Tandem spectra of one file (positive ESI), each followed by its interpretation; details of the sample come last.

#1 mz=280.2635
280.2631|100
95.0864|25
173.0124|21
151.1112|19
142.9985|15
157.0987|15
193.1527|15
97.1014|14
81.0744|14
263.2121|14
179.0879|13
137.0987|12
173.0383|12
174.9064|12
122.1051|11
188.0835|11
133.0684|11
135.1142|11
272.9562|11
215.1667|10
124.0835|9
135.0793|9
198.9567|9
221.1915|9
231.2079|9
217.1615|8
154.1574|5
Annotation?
Ion formula probably C18H34NO+. Some main peaks are unassigned, so the spectrum may be mixed. Observed at 6.7 min.

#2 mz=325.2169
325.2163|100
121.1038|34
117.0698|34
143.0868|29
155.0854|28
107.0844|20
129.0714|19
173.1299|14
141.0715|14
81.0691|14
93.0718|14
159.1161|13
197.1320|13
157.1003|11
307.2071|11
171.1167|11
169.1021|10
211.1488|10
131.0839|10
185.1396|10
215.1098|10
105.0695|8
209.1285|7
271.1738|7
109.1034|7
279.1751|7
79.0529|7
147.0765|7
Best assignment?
Ion formula C22H29O2+; adduct and structure open. Observed at 6.7 min.

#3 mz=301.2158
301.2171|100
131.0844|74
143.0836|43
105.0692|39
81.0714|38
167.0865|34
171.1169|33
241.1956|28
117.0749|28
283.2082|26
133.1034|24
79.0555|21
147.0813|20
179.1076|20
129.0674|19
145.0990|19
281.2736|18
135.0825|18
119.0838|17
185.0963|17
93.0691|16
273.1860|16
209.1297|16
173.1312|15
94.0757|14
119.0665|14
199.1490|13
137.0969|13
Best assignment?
Ion formula C20H29O2+; adduct and structure open. Observed at 6.7 min.

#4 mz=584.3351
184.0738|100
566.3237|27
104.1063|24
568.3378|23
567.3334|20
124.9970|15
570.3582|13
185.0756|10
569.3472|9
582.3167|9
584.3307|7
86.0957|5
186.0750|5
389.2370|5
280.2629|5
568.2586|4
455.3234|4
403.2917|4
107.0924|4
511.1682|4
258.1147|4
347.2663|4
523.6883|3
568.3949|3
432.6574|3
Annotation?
Ion C30H51NO8P+, likely [M+H]+ of C30H50NO8P; structure open. Observed at 6.7 min.
Assigned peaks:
- m/z 584.3307 C30H51NO8P+ (precursor)
- m/z 567.3334 C30H50NO7P+•
- m/z 566.3237 C30H49NO7P+
- m/z 280.2629 C18H34NO+
- m/z 104.1063 C5H14NO+
- m/z 86.0957 C5H12N+

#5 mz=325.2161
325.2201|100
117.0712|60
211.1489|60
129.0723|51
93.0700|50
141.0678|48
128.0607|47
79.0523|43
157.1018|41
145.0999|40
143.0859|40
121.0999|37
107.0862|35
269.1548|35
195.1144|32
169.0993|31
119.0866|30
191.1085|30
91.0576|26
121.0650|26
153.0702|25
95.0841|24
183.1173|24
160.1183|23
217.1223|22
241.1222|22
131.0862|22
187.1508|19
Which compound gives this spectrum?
Small ions: 153.0702 C12H9+, 143.0859 C11H11+, 121.0650 C8H9O+, 93.0700 C7H9+. Observed at 6.7 min.

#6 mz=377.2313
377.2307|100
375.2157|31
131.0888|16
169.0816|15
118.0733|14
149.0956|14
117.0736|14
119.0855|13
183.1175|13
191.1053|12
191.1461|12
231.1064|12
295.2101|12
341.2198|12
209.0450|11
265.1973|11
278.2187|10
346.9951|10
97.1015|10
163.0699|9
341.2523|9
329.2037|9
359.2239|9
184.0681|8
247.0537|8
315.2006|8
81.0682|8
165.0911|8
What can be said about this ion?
Ion formula probably C20H34NaO5+. A better scan would help confirm this. Observed at 6.7 min.

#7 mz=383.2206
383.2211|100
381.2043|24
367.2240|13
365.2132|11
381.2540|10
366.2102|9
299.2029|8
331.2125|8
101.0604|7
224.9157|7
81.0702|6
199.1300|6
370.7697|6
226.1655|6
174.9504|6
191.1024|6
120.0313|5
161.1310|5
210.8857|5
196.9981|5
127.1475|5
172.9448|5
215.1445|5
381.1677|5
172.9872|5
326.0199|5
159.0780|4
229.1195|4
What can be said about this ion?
Ion formula probably C22H32NaO4+. A better scan would help confirm this. Observed at 6.7 min.

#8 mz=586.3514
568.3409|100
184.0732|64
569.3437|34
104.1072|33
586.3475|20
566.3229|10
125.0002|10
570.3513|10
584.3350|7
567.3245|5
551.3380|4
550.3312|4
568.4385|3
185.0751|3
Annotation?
Ion C30H53NO8P+, likely [M+H]+ of C30H52NO8P; structure open. Class: Glycerophospholipids. Observed at 6.7 min.
Assigned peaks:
- m/z 586.3475 C30H53NO8P+ (precursor)
- m/z 568.3409 C30H51NO7P+
- m/z 125.0002 C2H6O4P+
- m/z 104.1072 C5H14NO+

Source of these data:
Species: Homo sapiens
Mass spectrometer: maXis 4G
Study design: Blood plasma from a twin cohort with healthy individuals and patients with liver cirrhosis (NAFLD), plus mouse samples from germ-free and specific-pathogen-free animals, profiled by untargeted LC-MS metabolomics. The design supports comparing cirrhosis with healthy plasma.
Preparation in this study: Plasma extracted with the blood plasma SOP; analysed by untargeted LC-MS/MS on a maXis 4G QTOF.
Clinical group: healthy
Material: blood plasma
Dataset: Nobel twin study blood plasma
